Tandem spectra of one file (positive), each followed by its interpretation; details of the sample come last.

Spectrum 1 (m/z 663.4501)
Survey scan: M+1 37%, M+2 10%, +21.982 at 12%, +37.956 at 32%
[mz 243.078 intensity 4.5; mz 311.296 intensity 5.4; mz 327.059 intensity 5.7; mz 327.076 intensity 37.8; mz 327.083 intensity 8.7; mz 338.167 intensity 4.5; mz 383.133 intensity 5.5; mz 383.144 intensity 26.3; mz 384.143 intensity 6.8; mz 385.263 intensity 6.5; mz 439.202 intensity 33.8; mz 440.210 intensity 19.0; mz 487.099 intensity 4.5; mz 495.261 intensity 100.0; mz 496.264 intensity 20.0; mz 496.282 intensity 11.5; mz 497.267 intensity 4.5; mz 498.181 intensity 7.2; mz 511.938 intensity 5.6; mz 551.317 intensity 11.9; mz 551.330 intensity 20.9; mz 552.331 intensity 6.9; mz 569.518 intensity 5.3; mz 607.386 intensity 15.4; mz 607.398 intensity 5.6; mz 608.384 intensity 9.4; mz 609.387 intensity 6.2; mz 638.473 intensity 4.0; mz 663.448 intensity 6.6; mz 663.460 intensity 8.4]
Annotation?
Composition C42H64O4P+; not identified further. A better scan would help confirm this. Eluted at 4.9 min. Collision energy 15.

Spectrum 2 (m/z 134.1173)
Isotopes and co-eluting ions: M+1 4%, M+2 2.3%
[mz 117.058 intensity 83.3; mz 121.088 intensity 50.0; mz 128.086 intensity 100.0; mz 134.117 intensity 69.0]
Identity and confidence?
Best ion formula, uncertain: C6H16NO2+. Much of the strong signal is not assigned to this ion. Eluted at 5.4 min. Collision energy 15.

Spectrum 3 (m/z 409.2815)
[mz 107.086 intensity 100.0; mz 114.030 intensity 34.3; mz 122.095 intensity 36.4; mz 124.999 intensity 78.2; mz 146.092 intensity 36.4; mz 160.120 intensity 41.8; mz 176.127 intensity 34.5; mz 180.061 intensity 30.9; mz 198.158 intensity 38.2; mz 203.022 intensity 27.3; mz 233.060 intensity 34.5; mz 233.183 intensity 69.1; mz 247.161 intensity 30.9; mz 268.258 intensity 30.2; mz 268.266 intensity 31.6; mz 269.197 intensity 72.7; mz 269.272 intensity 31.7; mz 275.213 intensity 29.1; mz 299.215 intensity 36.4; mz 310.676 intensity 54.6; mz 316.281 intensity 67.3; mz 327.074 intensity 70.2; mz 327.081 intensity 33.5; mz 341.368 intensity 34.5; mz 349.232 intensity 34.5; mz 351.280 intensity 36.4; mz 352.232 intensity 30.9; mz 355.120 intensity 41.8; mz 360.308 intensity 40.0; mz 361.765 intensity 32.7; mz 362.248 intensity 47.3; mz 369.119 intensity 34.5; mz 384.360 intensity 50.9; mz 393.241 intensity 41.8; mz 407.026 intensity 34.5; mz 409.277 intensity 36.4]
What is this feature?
Small ions: 146.092 C5H12N3O2+, 107.086 C8H11+. The spectrum may be mixed. Eluted at 5.7 min. Collision energy 15.

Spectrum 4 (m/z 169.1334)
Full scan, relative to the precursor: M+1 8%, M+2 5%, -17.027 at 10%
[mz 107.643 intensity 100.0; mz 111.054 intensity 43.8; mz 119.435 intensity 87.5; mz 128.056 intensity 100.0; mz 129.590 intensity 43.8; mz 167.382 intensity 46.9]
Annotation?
Best ion formula, uncertain: C9H17N2O+. A better scan would help confirm this. Much of the strong signal is not assigned to this ion. Eluted at 6.0 min. Collision energy 15.

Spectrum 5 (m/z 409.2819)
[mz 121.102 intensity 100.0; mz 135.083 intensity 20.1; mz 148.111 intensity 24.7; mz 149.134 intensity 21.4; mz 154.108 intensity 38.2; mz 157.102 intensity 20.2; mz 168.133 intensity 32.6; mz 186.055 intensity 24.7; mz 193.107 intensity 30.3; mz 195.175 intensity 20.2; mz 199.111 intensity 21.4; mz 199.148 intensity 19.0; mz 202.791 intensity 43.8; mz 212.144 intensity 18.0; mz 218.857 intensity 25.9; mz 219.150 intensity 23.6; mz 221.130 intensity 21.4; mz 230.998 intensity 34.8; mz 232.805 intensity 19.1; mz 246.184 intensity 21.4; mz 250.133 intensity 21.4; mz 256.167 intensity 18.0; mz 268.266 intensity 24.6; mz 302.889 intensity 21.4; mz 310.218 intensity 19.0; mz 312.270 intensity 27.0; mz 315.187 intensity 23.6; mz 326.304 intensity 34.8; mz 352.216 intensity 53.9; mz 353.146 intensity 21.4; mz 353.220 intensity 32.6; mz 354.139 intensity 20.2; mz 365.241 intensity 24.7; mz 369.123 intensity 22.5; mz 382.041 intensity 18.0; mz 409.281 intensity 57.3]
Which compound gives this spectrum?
Neutral losses: C4H8 to 353.220. Small ions: 157.102 C12H13+, 154.108 C6H12N5+. The spectrum may be mixed. Eluted at 6.3 min. Collision energy 15.

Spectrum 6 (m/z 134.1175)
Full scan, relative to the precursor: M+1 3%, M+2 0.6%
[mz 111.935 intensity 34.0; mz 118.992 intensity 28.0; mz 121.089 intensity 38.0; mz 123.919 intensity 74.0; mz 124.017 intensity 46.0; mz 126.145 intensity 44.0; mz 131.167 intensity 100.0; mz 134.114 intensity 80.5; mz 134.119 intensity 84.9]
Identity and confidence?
Best ion formula, uncertain: C6H16NO2+. A better scan would help confirm this. Much of the strong signal is not assigned to this ion. Eluted at 6.8 min. Collision energy 15.

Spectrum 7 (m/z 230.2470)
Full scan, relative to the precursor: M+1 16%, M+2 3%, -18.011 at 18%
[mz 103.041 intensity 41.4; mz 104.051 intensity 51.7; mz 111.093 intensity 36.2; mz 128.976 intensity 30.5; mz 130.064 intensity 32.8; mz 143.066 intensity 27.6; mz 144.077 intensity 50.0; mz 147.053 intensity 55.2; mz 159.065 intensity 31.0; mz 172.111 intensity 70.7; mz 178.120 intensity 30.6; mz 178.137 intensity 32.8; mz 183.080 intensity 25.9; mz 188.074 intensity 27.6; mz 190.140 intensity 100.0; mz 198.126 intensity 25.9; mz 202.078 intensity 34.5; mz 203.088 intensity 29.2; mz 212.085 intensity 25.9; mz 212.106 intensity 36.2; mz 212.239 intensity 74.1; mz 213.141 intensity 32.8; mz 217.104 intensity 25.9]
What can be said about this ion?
Best ion formula, uncertain: C14H32NO+. Much of the strong signal is not assigned to this ion. Eluted at 6.9 min. Collision energy 15.

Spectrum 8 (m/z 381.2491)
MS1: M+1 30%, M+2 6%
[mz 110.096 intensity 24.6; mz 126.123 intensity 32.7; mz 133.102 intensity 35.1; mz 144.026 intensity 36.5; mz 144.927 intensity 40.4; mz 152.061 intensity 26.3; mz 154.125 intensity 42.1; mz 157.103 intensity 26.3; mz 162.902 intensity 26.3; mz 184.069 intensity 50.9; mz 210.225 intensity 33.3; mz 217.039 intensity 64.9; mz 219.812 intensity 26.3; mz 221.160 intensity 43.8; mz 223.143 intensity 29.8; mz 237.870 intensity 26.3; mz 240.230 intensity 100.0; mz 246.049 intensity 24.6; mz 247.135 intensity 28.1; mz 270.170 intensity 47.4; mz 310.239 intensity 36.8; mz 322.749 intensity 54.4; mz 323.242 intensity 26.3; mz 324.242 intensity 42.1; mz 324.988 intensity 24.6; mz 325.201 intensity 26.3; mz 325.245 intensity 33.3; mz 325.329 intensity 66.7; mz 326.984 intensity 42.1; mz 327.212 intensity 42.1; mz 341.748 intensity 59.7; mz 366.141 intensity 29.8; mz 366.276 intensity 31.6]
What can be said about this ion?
Neutral losses: C2H8NO4P to 240.230. Small ions: 110.096 C7H12N+. Eluted at 7.8 min. Collision energy 15.

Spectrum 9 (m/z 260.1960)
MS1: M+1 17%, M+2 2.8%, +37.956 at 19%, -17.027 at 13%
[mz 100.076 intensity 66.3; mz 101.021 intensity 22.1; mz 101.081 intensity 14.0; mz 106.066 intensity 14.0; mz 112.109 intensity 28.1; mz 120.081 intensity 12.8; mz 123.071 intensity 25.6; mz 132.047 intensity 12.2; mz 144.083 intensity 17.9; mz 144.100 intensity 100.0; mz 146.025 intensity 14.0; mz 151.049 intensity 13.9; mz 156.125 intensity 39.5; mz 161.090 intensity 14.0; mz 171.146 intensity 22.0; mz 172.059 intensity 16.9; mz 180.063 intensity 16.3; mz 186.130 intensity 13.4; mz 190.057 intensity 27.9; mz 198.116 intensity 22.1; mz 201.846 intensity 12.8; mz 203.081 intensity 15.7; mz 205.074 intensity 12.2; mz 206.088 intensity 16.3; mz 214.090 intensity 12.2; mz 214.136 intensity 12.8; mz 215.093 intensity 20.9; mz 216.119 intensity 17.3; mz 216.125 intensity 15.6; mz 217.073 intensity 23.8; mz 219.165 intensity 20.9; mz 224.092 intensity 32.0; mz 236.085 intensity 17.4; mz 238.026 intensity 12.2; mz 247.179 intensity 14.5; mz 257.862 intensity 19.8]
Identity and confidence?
Small ions: 100.076 C5H10NO+. Eluted at 9.0 min. Collision energy 15.

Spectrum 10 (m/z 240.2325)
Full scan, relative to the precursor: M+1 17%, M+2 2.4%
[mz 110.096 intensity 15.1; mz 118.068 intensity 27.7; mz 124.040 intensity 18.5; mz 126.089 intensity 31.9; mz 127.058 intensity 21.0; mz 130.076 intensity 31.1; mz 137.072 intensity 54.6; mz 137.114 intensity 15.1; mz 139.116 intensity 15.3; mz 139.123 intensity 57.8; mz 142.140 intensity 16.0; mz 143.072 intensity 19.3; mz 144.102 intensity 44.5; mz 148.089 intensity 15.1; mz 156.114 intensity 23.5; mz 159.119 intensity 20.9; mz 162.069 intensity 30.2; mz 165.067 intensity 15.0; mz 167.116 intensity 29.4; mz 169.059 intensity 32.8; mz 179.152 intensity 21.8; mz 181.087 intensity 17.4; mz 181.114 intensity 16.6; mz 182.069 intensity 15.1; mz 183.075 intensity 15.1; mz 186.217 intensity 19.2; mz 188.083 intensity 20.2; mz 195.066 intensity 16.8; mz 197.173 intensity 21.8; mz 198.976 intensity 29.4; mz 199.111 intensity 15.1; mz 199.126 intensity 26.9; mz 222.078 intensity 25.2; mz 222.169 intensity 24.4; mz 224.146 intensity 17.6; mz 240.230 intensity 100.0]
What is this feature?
No confident match or formula. Eluted at 9.1 min. Collision energy 15.

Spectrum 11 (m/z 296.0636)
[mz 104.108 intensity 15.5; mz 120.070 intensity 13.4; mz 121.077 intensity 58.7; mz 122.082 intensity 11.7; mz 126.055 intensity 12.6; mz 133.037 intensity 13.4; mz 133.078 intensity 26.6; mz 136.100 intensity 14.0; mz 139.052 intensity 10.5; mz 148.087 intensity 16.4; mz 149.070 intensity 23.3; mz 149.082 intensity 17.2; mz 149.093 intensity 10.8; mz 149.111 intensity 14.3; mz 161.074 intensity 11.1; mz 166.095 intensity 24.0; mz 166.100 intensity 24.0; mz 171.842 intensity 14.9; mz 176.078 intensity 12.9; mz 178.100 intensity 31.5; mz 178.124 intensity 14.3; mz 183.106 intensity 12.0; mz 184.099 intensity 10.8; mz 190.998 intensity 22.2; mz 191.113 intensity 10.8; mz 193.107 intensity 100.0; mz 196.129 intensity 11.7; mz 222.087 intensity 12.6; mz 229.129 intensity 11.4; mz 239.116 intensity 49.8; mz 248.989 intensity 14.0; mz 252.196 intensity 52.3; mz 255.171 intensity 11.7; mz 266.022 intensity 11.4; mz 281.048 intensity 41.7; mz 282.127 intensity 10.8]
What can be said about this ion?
Small ions: 126.055 C6H8NO2+. The spectrum may be mixed. Eluted at 9.5 min. Collision energy 15.

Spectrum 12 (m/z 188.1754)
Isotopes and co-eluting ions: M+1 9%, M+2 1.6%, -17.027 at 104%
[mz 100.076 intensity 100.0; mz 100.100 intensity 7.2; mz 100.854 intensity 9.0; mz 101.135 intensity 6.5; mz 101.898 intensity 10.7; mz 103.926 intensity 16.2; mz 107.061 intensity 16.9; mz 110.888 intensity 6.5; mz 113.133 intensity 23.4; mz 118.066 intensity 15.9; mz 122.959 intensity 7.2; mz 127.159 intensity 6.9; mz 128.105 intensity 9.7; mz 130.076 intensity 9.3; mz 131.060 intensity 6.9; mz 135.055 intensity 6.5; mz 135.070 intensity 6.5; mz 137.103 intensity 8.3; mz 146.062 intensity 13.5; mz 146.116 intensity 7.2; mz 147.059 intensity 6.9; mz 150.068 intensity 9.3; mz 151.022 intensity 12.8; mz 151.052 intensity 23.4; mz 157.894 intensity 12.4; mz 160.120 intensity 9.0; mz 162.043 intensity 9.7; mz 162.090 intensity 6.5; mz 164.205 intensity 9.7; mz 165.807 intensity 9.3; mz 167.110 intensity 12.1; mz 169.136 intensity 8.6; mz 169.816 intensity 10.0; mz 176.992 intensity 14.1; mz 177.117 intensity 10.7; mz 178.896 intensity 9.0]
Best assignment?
Small ions: 100.076 C5H10NO+. Eluted at 9.8 min. Collision energy 15.

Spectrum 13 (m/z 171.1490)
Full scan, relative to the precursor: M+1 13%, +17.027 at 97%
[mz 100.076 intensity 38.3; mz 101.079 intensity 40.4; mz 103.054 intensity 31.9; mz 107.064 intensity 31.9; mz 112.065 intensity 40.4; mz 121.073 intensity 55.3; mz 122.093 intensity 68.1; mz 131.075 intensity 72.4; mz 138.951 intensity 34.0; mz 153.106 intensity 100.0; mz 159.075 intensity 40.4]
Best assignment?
Best ion formula, uncertain: C9H19N2O+. A better scan would help confirm this. Much of the strong signal is not assigned to this ion. Eluted at 10.0 min. Collision energy 15.

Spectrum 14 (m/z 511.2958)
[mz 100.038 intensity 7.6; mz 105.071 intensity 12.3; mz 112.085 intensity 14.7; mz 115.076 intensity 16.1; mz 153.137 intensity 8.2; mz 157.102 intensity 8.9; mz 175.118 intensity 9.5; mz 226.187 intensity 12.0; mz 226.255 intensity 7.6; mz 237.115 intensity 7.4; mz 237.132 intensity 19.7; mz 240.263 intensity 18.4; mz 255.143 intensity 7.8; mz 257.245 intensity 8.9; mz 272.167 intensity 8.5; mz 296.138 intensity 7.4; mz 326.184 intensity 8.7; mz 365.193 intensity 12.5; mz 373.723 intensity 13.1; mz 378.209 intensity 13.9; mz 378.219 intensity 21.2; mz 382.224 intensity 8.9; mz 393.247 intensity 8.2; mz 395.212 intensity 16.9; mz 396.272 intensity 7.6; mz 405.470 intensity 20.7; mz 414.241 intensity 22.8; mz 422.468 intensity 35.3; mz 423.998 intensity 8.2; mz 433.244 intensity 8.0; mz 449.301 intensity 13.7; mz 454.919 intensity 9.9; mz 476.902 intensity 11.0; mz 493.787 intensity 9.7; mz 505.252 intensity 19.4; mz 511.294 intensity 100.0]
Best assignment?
Likely multiply charged ion. Another ion of the same compound would help confirm this. (p = 0.90) The spectrum may be mixed. Eluted at 10.4 min. Collision energy 15.

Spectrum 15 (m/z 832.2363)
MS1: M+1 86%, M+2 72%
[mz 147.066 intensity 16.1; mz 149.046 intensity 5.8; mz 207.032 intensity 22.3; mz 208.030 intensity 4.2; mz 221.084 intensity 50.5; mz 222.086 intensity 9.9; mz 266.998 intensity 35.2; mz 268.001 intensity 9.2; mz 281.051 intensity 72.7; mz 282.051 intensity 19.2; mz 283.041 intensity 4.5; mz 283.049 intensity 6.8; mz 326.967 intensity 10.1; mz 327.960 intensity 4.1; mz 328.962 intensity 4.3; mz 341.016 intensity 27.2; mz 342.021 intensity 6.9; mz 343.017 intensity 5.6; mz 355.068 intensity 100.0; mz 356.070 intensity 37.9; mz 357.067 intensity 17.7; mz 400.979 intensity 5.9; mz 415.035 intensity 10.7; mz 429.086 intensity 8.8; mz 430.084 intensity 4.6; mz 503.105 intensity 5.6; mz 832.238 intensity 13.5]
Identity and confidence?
Small ions: 149.046 C6H5N4O+, 147.066 C7H7N4+. Eluted at 10.4 min. Collision energy 15.

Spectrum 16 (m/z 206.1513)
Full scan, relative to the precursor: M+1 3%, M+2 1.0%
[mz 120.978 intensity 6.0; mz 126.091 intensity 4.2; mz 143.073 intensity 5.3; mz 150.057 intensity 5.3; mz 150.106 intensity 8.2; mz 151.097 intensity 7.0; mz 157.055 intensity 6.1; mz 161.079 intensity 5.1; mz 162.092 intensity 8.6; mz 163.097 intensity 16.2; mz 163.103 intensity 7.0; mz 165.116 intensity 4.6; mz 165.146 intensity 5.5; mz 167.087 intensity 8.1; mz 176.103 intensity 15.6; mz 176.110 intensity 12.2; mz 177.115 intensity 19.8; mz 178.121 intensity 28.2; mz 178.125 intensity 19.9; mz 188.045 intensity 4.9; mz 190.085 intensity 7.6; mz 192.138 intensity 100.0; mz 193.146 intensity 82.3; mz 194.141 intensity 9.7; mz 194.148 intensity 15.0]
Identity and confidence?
Neutral losses: C2H4 to 178.121. Small ions: 151.097 C6H15O4+. Eluted at 11.5 min. Collision energy 15.

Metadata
Mass spectrometer: Waters SYNAPT G2-S
